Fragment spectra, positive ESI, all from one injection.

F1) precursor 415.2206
strong (>30%): 187.1080 [C8H15N2O3+] 229.1552 [C11H21N2O3+] 415.2227 [C18H31N4O7+ (precursor)]
medium (5-30%): 84.0788 86.0949 102.0568 116.0695 120.0777 129.1016 [C6H13N2O+] 136.0710 [C3H10N3O3+] 143.1169 [C7H15N2O+] 159.0755 [C6H11N2O3+] 162.0392 [C5H8NO5+] 169.1325 [C9H17N2O+] 170.0602 [C11H8NO+] 171.1095 183.1474 186.1225 [C8H16N3O2+] 187.0716 [C7H11N2O4+] 188.1103 197.1287 [C10H17N2O2+] 199.1075 [C9H15N2O3+] 201.1236 [C9H17N2O3+] 215.1427 [C15H19O+] 230.1600 244.1345 [C15H18NO2+] 247.1299 [C10H19N2O5+] 281.0988 284.1248 [C12H18N3O5+] 299.1722 [C13H23N4O4+] 397.2021 412.7549 413.1850 413.2333
weak (<5%): 181.0993 213.1653
Assignment: Ion C18H31N4O7+, likely [M+H]+ of C18H30N4O7; structure open. This scan alone may not settle the call. (p = 0.83). Retention time: 124 s.

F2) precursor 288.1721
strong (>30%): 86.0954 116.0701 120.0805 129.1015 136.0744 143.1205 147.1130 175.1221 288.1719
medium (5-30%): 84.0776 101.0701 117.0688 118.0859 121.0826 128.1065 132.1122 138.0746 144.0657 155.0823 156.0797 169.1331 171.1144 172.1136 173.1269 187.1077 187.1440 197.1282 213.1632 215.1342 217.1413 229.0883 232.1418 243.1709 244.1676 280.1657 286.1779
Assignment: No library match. Candidate ion formulas, none certain: C16H22N3O2+ 0.23; C14H27NO3P+ 0.13. Low-mass fragments fit 132.1122 C5H14N3O+, 120.0805 C8H10N+, 118.0859 C5H12NO2+, 116.0701 C5H10NO2+, 101.0701 C4H9N2O+, 86.0954 C5H12N+. Retention time: 126 s.

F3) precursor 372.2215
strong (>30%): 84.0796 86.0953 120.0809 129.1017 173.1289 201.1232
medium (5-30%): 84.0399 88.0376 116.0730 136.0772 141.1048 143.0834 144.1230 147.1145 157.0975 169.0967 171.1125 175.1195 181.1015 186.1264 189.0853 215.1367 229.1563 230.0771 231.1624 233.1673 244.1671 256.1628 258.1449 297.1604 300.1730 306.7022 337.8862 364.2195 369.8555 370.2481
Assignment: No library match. No confident formula. Low-mass fragments fit 120.0809 C8H10N+, 86.0953 C5H12N+, 84.0796 C5H10N+. Retention time: 136 s.

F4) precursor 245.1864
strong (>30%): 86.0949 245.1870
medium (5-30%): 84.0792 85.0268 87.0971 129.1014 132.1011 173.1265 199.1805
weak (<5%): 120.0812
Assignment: The ion is C12H25N2O3+. This scan alone may not settle the call. Much of the strong signal is not assigned to this ion. Retention time: 124 s.

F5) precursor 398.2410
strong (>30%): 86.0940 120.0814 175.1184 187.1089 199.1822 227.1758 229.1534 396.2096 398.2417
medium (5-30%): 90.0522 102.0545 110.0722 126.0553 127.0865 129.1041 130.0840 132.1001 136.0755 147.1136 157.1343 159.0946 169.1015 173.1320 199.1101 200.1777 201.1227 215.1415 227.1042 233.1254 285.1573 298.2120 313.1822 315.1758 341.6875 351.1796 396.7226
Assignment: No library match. No confident formula. Low-mass fragments fit 173.1320 C13H17+, 169.1015 C13H13+, 157.1343 C8H17N2O+, 120.0814 C8H10N+, 102.0545 C4H8NO2+. Retention time: 131 s.

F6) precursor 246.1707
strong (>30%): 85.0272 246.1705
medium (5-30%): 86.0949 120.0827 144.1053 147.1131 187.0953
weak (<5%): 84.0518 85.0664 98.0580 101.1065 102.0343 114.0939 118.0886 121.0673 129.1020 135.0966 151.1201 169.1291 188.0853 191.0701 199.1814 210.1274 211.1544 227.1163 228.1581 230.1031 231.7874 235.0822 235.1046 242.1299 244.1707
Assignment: The ion is C12H24NO4+. Retention time: 130 s.

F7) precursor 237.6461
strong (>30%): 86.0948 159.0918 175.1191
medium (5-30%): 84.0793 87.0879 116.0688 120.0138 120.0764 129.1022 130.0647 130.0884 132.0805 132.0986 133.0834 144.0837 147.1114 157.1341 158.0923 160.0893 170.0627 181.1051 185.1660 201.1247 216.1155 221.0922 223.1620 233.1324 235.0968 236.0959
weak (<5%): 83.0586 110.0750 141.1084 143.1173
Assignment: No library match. No confident formula. Retention time: 124 s.

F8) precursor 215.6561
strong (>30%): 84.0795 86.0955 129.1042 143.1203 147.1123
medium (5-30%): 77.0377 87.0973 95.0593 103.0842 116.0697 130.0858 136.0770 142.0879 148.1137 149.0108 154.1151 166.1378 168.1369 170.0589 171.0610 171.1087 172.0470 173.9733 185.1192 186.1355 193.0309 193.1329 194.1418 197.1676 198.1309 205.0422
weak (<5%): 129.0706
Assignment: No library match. No confident formula. Retention time: 121 s.

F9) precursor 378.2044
strong (>30%): 120.0811 [C8H10N+] 129.1022 [C6H13N2O+] 136.0750 [C8H10NO+] 263.1394 [C14H19N2O3+] 378.2049 [C19H28N3O5+ (precursor)]
medium (5-30%): 84.0785 86.0956 [C5H12N+] 104.0530 114.0537 [C5H8NO2+] 116.0703 [C5H10NO2+] 117.0721 121.0839 130.0857 [C6H12NO2+] 147.0443 [C9H7O2+] 147.1082 150.0546 [C8H8NO2+] 159.0831 175.1166 177.1024 [C10H13N2O+] 181.0984 191.1176 [C11H15N2O+] 229.1219 [C15H17O2+] 230.0986 230.1567 237.1267 [C17H17O+] 244.1661 [C11H22N3O3+] 246.1121 [C14H16NO3+] 247.1104 251.1033 [C12H15N2O4+] 279.1329 [C14H19N2O4+ (C5H9NO lost)] 358.1447 358.2161 361.1808 367.2076 375.7232 376.2223
Assignment: [M+H]+ of C19H27N3O5; a weak lead is Tyr-Val-Pro, CC(C)C(NC(=O)C(N)Cc1ccc(O)cc1)C(=O)N1CCCC1C(=O)O or something close to it. Class: Carboxylic acids and derivatives. (p = 0.51). Retention time: 122 s.
Chance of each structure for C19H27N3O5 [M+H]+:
  11% Tyr-Val-Pro, CC(C)C(NC(=O)C(N)Cc1ccc(O)cc1)C(=O)N1CCCC1C(=O)O
  8% Val-Tyr-Pro, CC(C)C(N)C(=O)NC(Cc1ccc(O)cc1)C(=O)N1CCCC1C(=O)O
  81% other

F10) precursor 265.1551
strong (>30%): 120.0802 [C8H10N+] 265.1548 [C14H21N2O3+ (precursor)]
medium (5-30%): 86.0951 121.0835 129.1008 175.1192
weak (<5%): 84.0790 87.0991 147.1124 [C6H15N2O2+]
Assignment: Ion C14H21N2O3+, likely [M+H]+ of C14H20N2O3; structure open. Class: Carboxylic acids and derivatives. This scan alone may not settle the call. (p = 0.92). Retention time: 123 s.

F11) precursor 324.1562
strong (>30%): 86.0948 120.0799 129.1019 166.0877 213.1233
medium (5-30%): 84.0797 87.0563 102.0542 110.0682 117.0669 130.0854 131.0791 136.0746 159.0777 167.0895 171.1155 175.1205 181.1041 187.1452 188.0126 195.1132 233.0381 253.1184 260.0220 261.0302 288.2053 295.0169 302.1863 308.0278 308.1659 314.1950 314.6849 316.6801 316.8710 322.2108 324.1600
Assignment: Ion formula probably C15H22N3O5+. Retention time: 120 s.

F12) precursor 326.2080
strong (>30%): 84.0786 86.0947 116.0713 [C5H10NO2+] 120.0802 [C8H10N+] 129.1027 [C6H13N2O+] 229.1568 [C14H19N3+•] 326.2086 [C16H28N3O4+ (precursor)]
medium (5-30%): 104.0513 110.0695 118.0877 129.0672 130.0492 [C5H8NO3+] 136.0748 [C8H10NO+] 143.0929 143.1172 [C7H15N2O+] 150.0588 151.0633 [C8H9NO2+•] 164.0638 173.0942 [C10H11N3+•] 183.1496 [C10H19N2O+] 185.1586 187.1067 [C8H15N2O3+] 195.1131 [C10H15N2O2+] 197.1639 [C11H21N2O+] 211.1429 [C11H19N2O2+] 215.1363 226.1590 230.1582 244.1657 [C11H22N3O3+ (C5H6O lost)] 276.1526 301.8351 308.6741 310.1306 316.6762 319.1536 324.1594
Assignment: Ion formula probably C16H28N3O4+. (p = 0.86). Retention time: 127 s.
Chance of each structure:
  26% Bestatin, CC(C)CC(NC(=O)C(O)C(N)Cc1ccccc1)C(=O)O as [M+NH4]+
  4% Pro-Ile-Pro, CCC(C)C(NC(=O)C1CCCN1)C(=O)N1CCCC1C(=O)O as [M+H]+
  3% C#CCCC(=O)NC(CCCCN)C(=O)NC(C(=O)O)C(C)C as [M+H]+
  67% other

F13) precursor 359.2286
strong (>30%): 86.0956 [C5H12N+] 129.1015 [C6H13N2O+] 132.1019 [C6H14NO2+] 136.0754 [C8H10NO+] 182.1304 183.1130 [C9H15N2O2+] 199.1092 357.2202 359.2284 [C16H31N4O5+ (precursor)]
medium (5-30%): 84.0437 [C4H6NO+] 84.0775 110.0682 116.0678 118.0877 130.0872 [C6H12NO2+] 138.0910 [C8H12NO+] 143.1208 173.1290 [C8H17N2O2+] 175.1136 184.1202 187.1072 [C8H15N2O3+] 189.1218 [C8H17N2O3+] 197.1280 [C10H17N2O2+] 200.1423 [C14H18N+] 210.1168 215.1392 [C10H19N2O3+] 226.1551 [C11H20N3O2+] 227.1035 [C10H15N2O4+] 228.1369 229.1623 243.1355 [C11H19N2O4+] 341.2189 [C16H29N4O4+ (H2O lost)] 342.2034 [C16H28N3O5+ (NH3 lost)] 343.2109 [C16H29N3O5+•] 351.1776 357.7169
Assignment: Ion formula probably C16H31N4O5+. (p = 0.70). Retention time: 126 s.
Chance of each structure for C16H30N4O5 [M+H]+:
  7% Leu-Asn-Ile, CCC(C)C(NC(=O)C(CC(N)=O)NC(=O)C(N)CC(C)C)C(=O)O
  5% Ile-Asn-Ile, CCC(C)C(N)C(=O)NC(CC(N)=O)C(=O)NC(C(=O)O)C(C)CC
  88% other

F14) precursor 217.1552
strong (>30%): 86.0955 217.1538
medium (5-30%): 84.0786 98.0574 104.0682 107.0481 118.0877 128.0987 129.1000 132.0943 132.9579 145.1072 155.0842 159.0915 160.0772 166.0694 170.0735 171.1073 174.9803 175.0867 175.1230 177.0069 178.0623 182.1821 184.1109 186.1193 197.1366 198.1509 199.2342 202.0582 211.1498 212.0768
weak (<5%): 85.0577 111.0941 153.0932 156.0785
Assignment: Ion C10H21N2O3+, likely [M+H]+ of C10H20N2O3; structure open. Retention time: 128 s.

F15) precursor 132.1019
strong (>30%): 86.0952 [C5H12N+ (CH2O2 lost)] 132.1013 [C6H14NO2+ (precursor)]
medium (5-30%): 90.0508
weak (<5%): 113.9601
Assignment: Ion C6H14NO2+, likely [M+H]+ of C6H13NO2; structure open. Class: Carboxylic acids and derivatives. This scan alone may not settle the call. (p = 0.91). Retention time: 124 s.
Chance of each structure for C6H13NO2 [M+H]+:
  9% 2-(propylamino)propanoic acid, CCCNC(C)C(=O)O
  8% Leucine, CC(C)CC(N)C(=O)O
  83% other

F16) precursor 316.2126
strong (>30%): 199.1458 216.1235 [C10H18NO4+] 316.2128 [C16H30NO5+ (precursor)]
medium (5-30%): 84.0794 86.0954 [C5H12N+] 116.0695 [C5H10NO2+] 129.1013 159.0647 [C7H11O4+] 173.1266 176.0922 [C7H14NO4+] 182.1215 200.1459 215.1411 314.2094
weak (<5%): 87.0524 100.0731 118.0855 [C5H12NO2+] 120.0795 [C8H10N+] 123.1177 [C9H15+] 130.0863 [C6H12NO2+] 130.1058 147.1123 153.1371 154.1237 [C9H16NO+] 157.0966 175.1223 185.0922 187.1102 [C13H15O+] 201.1171 217.1260 229.1571 260.1471 297.6891 309.6728 310.1723 314.1711
Assignment: Ion C16H30NO5+, likely [M+H]+ of C16H29NO5; structure open. (p = 0.76). Retention time: 122 s.
Chance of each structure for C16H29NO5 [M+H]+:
  43% COC(=O)CCC(=O)OCCN1C(C)(C)CC(O)CC1(C)C
  9% C=C(CC(=O)OC)OOCCN1C(C)(C)CC(O)CC1(C)C
  3% COC(=O)CCC(=O)OCCN1C(C)(C)CCC(O)C1(C)C
  45% other

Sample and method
Organism or sample type: Mus musculus
Acquired on: maXis
Preparation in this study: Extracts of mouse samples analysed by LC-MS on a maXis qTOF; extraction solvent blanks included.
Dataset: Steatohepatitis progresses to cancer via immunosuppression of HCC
